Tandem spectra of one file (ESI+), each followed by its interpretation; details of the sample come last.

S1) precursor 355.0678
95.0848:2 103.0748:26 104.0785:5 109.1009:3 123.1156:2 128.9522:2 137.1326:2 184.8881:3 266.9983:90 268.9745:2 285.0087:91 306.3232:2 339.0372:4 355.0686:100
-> Likely siloxane background ion. Estimated probability 0.95. RT = 1836 s

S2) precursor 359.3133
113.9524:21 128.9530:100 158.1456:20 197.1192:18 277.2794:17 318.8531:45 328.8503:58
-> Tentative composition C21H43O4+. A better scan would help confirm this. RT = 1850 s

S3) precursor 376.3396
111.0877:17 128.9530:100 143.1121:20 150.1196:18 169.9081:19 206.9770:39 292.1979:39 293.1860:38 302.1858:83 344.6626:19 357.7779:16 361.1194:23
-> Tentative composition C21H46NO4+. A better scan would help confirm this. RT = 1854 s

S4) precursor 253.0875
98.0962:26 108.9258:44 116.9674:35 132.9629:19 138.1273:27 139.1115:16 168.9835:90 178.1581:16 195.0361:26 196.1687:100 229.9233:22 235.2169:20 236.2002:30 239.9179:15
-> Low-mass fragments fit 139.1115 C9H15O+. RT = 1859 s

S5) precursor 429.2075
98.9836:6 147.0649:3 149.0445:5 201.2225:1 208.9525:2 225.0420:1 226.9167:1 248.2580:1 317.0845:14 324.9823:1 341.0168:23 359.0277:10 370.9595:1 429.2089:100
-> Likely siloxane background ion. Estimated probability 0.95. RT = 1861 s

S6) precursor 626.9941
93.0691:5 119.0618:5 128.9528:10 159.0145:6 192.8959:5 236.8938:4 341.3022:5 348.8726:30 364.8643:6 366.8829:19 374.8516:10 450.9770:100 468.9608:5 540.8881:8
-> Likely inorganic or metal-containing ion. Estimated probability 0.80. RT = 1881 s

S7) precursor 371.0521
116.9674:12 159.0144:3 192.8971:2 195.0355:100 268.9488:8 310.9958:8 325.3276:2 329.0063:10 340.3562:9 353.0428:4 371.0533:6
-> Likely metal adduct ion. A better scan would help confirm this. Estimated probability 0.76. RT = 1886 s

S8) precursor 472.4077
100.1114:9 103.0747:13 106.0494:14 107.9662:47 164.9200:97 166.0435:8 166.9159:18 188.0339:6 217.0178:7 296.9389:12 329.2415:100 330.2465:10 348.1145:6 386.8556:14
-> Low-mass fragments fit 106.0494 C3H8NO3+, 100.1114 C6H14N+. RT = 1936 s

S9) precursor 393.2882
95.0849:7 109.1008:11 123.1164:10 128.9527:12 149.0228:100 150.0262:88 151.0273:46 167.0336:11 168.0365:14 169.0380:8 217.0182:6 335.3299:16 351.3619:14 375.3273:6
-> Low-mass fragments fit 123.1164 C9H15+, 109.1008 C8H13+, 95.0849 C7H11+. RT = 1950 s

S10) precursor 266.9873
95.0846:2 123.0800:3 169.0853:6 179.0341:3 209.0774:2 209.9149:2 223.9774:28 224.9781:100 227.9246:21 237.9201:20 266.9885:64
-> Likely inorganic or metal-containing ion. Estimated probability 0.80. RT = 1953 s

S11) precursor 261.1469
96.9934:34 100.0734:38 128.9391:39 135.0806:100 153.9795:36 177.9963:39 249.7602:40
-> Tentative composition C16H21O3+. RT = 1959 s

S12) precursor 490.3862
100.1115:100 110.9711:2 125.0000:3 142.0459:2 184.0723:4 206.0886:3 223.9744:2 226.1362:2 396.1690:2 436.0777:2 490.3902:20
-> Tentative composition C30H52NO4+. A better scan would help confirm this. Estimated probability 0.83. RT = 1965 s

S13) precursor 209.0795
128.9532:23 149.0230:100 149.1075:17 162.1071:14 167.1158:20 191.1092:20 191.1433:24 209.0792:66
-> Tentative composition C11H13O4+. RT = 1975 s

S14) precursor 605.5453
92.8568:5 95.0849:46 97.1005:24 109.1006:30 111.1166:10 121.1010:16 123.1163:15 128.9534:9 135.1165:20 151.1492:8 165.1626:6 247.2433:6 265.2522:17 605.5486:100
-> Likely formula C39H74O5 ([M+H-H2O]+, ion C39H73O4+). Estimated probability 0.89. RT = 1988 s

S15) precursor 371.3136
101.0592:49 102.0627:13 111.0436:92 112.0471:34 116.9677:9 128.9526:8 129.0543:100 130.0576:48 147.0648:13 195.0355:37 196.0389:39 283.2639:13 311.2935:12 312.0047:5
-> [M+H]+ of C22H42O4; best candidate, uncertain: Di(2-ethylhexyl) adipate, CCCCC(CC)COC(=O)CCCCC(=O)OCC(CC)CCCC. Class: Fatty Acyls. Estimated probability 0.69. RT = 2017 s.
Structure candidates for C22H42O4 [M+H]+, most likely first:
  Di(2-ethylhexyl) adipate, CCCCC(CC)COC(=O)CCCCC(=O)OCC(CC)CCCC 69%
  Dioctyl adipate, CCCCCCCCOC(=O)CCCCC(=O)OCCCCCCCC 8%
  something else 23%

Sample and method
Source: Homo sapiens
Acquired on: LTQ Orbitrap Velos
Run details: method: lipidomics, positive mode; material: Calu-3 2B4 cells; time: 0 hours; treatment: MERS-CoV delta35 mutant infection
Study: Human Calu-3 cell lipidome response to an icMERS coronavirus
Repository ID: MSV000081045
